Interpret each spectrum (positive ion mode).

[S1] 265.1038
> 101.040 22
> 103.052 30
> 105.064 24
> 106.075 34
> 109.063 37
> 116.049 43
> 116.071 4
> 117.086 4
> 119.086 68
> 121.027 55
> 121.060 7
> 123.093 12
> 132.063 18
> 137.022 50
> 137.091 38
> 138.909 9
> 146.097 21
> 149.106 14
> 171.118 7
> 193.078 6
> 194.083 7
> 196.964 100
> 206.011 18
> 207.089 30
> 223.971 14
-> Neutral losses: C6H10O5 to 103.052. Small ions: 119.086 C9H11+, 116.049 C8H6N+, 105.064 C3H9N2O2+. Formula: undetermined. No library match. Retention time: 773 s.

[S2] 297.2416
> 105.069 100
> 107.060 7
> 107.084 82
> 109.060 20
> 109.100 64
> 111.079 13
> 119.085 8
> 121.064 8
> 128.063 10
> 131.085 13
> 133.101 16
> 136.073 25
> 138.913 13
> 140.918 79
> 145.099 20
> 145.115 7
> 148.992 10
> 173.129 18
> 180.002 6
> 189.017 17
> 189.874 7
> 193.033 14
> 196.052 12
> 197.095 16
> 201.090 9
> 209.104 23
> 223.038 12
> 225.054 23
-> Ion formula probably C18H33O3+. Some main peaks are unassigned, so the spectrum may be mixed. Retention time: 783 s.

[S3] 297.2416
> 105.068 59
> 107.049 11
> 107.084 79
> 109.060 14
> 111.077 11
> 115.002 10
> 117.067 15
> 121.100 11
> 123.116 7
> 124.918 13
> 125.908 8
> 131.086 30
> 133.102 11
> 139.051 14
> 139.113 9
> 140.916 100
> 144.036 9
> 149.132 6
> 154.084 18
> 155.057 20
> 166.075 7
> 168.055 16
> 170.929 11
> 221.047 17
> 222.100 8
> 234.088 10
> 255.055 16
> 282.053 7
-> Ion formula probably C18H33O3+. Some main peaks are unassigned, so the spectrum may be mixed. Retention time: 788 s.

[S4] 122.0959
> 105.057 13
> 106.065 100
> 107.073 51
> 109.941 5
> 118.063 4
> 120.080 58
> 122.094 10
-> Tentatively N,N-Dimethylaniline, CN(C)c1ccccc1 or a related isomer (C8H11N, [M+H]+). Class: Pyridines and derivatives. Retention time: 778 s.
Candidates for C8H11N [M+H]+, with the chance of each: N,N-Dimethylaniline, CN(C)c1ccccc1 0.34; 2,4,6-Trimethylpyridine, Cc1cc(C)nc(C)c1 0.05; something else 0.61
Assigned peaks: 106.065 = C7H8N+ loss of CH4

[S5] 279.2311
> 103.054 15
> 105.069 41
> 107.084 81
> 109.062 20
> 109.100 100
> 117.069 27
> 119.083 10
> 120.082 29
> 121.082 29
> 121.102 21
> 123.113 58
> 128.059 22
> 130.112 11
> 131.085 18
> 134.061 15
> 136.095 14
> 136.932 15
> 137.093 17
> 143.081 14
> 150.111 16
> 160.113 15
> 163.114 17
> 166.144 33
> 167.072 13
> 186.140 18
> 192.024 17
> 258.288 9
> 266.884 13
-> Small ions: 121.102 C9H13+, 105.069 C8H9+. Formula: undetermined. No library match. Retention time: 782 s.

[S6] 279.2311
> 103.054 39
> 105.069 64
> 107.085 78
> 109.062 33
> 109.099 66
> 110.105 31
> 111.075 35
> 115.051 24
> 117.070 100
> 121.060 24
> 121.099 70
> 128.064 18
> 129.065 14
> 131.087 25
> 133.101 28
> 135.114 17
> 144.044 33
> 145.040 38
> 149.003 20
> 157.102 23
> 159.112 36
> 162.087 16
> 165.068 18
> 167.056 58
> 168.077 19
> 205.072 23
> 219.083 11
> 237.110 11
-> Composition C18H31O2+; not identified further. Some main peaks are unassigned, so the spectrum may be mixed. Retention time: 795 s.

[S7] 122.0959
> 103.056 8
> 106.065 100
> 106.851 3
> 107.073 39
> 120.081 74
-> Tentatively N,N-Dimethylaniline, CN(C)c1ccccc1 or a related isomer (C8H11N, [M+H]+). Class: Pyridines and derivatives. Retention time: 797 s.
Candidates for C8H11N [M+H]+, with the chance of each: N,N-Dimethylaniline, CN(C)c1ccccc1 0.34; 2,4,6-Trimethylpyridine, Cc1cc(C)nc(C)c1 0.05; something else 0.61
Assigned peaks: 106.065 = C7H8N+ loss of CH4

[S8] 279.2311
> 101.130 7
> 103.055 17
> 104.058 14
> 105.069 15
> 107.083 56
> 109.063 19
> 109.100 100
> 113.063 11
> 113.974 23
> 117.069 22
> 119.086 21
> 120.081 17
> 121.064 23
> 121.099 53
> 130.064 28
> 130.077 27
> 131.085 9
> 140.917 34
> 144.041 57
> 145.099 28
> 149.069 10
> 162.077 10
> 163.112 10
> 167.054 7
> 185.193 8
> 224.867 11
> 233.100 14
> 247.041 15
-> Small ions: 163.112 C11H15O+. Formula: undetermined. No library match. Retention time: 800 s.

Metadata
Organism listed for the study: Environmental
Mass spectrometer: Agilent 6545 LC/Q-TOF
This injection: medium: GAM medium; treatment: Dantrolene
Data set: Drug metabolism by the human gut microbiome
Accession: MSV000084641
